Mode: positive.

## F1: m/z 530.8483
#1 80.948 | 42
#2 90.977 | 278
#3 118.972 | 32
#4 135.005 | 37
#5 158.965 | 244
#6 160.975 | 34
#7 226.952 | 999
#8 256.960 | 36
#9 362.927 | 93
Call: Reads as inorganic or metal-containing ion. Elutes at 9.9 min.

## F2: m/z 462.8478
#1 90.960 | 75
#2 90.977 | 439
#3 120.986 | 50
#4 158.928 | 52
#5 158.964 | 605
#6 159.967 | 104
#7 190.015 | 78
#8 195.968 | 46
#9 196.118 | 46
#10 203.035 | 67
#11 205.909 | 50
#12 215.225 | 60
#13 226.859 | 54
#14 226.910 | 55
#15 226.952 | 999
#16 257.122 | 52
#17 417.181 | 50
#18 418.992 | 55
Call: Reads as inorganic or metal-containing ion. A better scan would help confirm this. Elutes at 9.9 min.

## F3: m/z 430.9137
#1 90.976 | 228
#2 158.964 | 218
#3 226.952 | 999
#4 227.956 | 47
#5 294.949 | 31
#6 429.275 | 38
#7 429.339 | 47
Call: Reads as inorganic or metal-containing ion. Elutes at 9.9 min.

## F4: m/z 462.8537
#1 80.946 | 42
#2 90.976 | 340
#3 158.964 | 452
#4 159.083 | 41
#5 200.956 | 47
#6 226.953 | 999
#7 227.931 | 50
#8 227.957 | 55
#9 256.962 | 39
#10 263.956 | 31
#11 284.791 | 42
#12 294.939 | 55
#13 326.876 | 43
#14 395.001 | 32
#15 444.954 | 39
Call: Reads as inorganic or metal-containing ion. Elutes at 9.9 min.

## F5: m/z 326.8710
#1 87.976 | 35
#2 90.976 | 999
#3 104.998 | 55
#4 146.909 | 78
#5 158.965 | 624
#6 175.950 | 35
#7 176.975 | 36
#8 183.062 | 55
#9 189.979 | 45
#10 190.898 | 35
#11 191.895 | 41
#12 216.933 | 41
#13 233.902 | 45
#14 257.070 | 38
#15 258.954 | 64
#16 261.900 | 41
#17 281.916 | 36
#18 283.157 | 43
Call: Reads as inorganic or metal-containing ion. Elutes at 9.9 min.

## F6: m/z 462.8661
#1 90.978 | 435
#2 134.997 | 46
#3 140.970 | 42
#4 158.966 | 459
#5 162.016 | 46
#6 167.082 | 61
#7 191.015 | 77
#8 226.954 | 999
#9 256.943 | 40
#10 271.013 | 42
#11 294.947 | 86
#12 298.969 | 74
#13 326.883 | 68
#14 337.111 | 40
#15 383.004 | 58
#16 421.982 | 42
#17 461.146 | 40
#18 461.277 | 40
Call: Reads as inorganic or metal-containing ion. Elutes at 9.9 min.

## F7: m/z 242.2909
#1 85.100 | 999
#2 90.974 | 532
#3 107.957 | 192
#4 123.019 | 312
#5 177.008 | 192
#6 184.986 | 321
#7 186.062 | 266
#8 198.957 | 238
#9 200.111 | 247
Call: No formula scored well. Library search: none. Elutes at 9.9 min.

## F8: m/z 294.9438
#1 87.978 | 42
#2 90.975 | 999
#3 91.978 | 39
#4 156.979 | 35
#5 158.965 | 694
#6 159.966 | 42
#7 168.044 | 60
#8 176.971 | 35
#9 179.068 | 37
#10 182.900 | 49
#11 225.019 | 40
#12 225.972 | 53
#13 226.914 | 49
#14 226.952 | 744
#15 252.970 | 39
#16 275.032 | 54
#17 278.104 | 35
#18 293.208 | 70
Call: Likely salt cluster ion: C4O4F6Na3+. Elutes at 10.0 min.

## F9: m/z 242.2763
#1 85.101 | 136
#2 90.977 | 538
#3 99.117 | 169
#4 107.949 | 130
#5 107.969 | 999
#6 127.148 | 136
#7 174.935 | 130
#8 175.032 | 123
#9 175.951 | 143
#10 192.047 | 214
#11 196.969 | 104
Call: No formula scored well. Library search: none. Elutes at 10.0 min.

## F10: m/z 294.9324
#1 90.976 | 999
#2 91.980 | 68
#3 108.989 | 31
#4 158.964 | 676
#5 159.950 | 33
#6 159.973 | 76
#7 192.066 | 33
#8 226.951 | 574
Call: Reads as inorganic or metal-containing ion. Elutes at 10.0 min.

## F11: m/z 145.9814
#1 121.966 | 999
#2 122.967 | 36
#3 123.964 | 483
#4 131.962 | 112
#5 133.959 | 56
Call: Reads as inorganic or metal-containing ion. Elutes at 10.0 min.

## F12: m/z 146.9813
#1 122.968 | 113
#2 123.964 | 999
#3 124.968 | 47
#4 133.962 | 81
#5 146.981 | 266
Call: Reads as inorganic or metal-containing ion. Elutes at 10.1 min.

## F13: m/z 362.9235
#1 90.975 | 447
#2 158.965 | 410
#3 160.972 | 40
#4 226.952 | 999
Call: Reads as inorganic or metal-containing ion. Elutes at 10.1 min.

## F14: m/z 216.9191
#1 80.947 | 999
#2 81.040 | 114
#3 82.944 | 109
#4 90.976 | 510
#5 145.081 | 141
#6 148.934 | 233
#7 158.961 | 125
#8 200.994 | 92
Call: Reads as inorganic or metal-containing ion. Elutes at 10.1 min.

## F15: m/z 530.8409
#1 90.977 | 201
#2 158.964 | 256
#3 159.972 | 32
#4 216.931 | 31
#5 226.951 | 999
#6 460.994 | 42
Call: Reads as inorganic or metal-containing ion. Elutes at 10.2 min.

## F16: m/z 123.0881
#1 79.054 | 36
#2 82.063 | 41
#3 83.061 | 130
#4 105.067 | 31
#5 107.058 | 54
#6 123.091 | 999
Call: No formula scored well. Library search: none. Elutes at 10.2 min.

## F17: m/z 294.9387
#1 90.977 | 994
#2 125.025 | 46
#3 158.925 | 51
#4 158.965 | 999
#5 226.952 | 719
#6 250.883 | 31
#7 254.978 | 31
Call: Reads as inorganic or metal-containing ion. Elutes at 10.2 min.

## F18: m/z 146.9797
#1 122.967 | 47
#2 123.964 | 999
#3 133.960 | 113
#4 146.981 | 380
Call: Reads as inorganic or metal-containing ion. Elutes at 10.2 min.

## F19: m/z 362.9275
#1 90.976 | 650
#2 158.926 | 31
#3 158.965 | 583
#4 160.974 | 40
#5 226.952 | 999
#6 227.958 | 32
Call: Reads as inorganic or metal-containing ion. Elutes at 10.3 min.

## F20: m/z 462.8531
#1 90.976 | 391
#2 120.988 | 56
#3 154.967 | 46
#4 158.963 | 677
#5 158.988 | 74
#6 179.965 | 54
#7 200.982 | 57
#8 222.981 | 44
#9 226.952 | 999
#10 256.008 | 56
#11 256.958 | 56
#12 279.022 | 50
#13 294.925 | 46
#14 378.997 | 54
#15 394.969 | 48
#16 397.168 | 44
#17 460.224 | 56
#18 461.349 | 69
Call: Reads as inorganic or metal-containing ion. Elutes at 10.3 min.

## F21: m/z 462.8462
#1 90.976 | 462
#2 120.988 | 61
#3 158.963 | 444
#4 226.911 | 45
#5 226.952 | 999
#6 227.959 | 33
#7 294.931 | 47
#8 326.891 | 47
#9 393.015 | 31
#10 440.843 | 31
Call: Reads as inorganic or metal-containing ion. A better scan would help confirm this. Elutes at 10.3 min.

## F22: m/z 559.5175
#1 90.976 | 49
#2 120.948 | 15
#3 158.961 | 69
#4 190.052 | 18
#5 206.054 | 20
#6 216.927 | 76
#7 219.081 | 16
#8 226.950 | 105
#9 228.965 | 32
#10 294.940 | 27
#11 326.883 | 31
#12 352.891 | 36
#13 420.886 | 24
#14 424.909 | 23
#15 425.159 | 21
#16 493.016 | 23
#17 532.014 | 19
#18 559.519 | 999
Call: Best ion formula, uncertain: C34H68N2NaO2+. Another ion of the same compound would help confirm this. Elutes at 10.3 min.

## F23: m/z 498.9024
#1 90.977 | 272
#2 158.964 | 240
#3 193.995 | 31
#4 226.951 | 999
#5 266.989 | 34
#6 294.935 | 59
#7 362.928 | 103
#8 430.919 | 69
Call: Reads as inorganic or metal-containing ion. Elutes at 10.3 min.

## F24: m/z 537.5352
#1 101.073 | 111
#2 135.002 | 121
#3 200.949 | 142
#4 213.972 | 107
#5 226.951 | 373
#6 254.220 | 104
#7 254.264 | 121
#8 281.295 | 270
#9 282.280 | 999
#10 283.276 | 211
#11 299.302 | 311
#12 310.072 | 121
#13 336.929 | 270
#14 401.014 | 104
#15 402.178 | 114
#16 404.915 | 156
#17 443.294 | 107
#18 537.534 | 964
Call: Best ion formula, uncertain: C34H69N2O2+. Elutes at 10.3 min.

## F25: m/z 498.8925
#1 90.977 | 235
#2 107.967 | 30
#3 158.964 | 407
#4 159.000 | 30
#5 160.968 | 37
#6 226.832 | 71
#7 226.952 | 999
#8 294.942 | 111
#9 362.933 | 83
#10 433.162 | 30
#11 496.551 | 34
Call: Reads as inorganic or metal-containing ion. Elutes at 10.3 min.

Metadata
Sample origin: Homo sapiens
MS platform: impact
Extract: ethanol-water (9:1)
Material: feces
Method: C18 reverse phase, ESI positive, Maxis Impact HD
Time: day 18
Clinical group: healthy
Study: Malawi Legume Study
Accession: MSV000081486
